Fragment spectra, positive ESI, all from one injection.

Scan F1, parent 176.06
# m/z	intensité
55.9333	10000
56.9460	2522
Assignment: Reads as inorganic or metal-containing ion. A better scan would help confirm this. Retention time: 529 s.

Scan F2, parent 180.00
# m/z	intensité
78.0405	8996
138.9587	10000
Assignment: Reads as inorganic or metal-containing ion. A better scan would help confirm this. Retention time: 530 s.

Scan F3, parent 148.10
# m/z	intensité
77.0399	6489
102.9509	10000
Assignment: Reads as inorganic or metal-containing ion. A better scan would help confirm this. Retention time: 532 s.

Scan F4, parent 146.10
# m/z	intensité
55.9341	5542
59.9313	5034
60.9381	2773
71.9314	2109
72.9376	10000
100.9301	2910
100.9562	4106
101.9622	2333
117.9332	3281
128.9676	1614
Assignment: Reads as inorganic or metal-containing ion. Retention time: 532 s.

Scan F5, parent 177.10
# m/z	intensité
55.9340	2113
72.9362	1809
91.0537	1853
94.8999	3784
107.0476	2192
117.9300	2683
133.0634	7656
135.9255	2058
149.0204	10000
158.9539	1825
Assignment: Reads as inorganic or metal-containing ion. A better scan would help confirm this. Retention time: 532 s.

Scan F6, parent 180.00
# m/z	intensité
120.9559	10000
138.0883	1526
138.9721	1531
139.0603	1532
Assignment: Reads as inorganic or metal-containing ion. A better scan would help confirm this. Retention time: 533 s.

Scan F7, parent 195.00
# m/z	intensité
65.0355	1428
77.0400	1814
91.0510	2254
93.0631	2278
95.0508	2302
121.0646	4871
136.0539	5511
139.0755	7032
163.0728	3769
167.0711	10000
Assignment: Unknown. Retention time: 533 s.

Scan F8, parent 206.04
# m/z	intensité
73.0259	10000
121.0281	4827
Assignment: Reads as inorganic or metal-containing ion. A better scan would help confirm this. Retention time: 534 s.

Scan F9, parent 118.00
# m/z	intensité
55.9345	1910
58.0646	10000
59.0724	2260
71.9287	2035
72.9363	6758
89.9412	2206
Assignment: Reads as inorganic or metal-containing ion. Retention time: 535 s.

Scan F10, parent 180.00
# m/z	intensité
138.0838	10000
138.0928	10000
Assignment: Reads as inorganic or metal-containing ion. A better scan would help confirm this. Retention time: 535 s.

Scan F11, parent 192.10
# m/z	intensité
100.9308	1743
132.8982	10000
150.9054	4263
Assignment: Reads as inorganic or metal-containing ion. A better scan would help confirm this. Retention time: 537 s.

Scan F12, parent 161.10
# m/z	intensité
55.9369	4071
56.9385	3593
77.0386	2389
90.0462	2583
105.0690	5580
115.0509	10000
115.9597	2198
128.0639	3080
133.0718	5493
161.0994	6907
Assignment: Reads as inorganic or metal-containing ion. A better scan would help confirm this. The spectrum may be mixed. Retention time: 540 s.

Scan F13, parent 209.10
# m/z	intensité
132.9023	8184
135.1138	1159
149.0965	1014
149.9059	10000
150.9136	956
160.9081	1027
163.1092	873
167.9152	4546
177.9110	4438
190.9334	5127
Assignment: Reads as inorganic or metal-containing ion. Retention time: 541 s.

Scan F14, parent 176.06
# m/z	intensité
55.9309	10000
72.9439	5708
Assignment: Reads as inorganic or metal-containing ion. A better scan would help confirm this. Retention time: 542 s.

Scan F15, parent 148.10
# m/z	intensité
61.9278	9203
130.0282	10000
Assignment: Reads as inorganic or metal-containing ion. A better scan would help confirm this. Retention time: 545 s.

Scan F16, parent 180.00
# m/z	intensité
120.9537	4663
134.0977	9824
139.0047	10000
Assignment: Reads as inorganic or metal-containing ion. A better scan would help confirm this. Retention time: 546 s.

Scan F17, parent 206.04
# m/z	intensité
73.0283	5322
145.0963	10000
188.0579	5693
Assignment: Reads as inorganic or metal-containing ion. A better scan would help confirm this. Retention time: 547 s.

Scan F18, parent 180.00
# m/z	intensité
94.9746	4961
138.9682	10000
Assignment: Reads as inorganic or metal-containing ion. A better scan would help confirm this. Retention time: 548 s.

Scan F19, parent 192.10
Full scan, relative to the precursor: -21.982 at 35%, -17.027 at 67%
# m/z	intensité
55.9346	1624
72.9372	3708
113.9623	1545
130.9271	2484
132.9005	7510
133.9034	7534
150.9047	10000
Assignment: Reads as inorganic or metal-containing ion. Retention time: 550 s.

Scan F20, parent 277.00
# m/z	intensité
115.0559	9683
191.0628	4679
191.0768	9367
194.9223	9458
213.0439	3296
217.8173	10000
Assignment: Reads as inorganic or metal-containing ion. A better scan would help confirm this. Retention time: 551 s.

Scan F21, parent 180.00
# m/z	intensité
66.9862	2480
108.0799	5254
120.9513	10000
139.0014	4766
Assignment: Reads as inorganic or metal-containing ion. A better scan would help confirm this. Retention time: 554 s.

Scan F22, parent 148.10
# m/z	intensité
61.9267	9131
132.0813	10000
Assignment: Reads as inorganic or metal-containing ion. A better scan would help confirm this. Retention time: 558 s.

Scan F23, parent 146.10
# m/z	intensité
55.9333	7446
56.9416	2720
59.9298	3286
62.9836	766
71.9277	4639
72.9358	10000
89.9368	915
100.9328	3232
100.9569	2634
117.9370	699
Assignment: Reads as inorganic or metal-containing ion. Retention time: 558 s.

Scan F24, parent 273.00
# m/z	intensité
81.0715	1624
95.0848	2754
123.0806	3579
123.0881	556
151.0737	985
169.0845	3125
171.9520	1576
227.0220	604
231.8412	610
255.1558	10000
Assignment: Reads as inorganic or metal-containing ion. A better scan would help confirm this. Retention time: 559 s.

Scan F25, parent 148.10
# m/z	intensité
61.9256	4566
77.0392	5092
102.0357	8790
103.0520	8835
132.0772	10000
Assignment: Reads as inorganic or metal-containing ion. A better scan would help confirm this. Retention time: 560 s.

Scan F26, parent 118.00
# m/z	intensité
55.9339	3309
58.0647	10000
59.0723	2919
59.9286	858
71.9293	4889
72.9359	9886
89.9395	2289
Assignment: Reads as inorganic or metal-containing ion. Retention time: 561 s.

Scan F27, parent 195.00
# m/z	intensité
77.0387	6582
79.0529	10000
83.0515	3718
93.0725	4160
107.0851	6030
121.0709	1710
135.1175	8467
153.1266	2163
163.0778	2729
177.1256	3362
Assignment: No confident match or formula. Retention time: 561 s.

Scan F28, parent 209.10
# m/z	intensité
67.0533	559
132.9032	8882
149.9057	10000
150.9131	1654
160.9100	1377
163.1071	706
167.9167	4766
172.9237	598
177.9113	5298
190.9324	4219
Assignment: Reads as inorganic or metal-containing ion. Retention time: 562 s.

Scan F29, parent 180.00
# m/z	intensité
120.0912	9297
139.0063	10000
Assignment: Reads as inorganic or metal-containing ion. A better scan would help confirm this. Retention time: 564 s.

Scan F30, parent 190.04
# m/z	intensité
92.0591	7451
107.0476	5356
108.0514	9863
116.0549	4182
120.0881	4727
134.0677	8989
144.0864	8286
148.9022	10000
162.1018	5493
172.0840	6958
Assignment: Reads as inorganic or metal-containing ion. A better scan would help confirm this. Retention time: 568 s.

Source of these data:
Species: Mus musculus
MS platform: ABI Sciex 5600 TripleTOF
Run details: genotype: wild type; treatment: none (chow diet); material: serum; chromatography: Reversed phase; ACQUITY UPLC BEH C18 (100 x 2.1mm,1.7um)
Data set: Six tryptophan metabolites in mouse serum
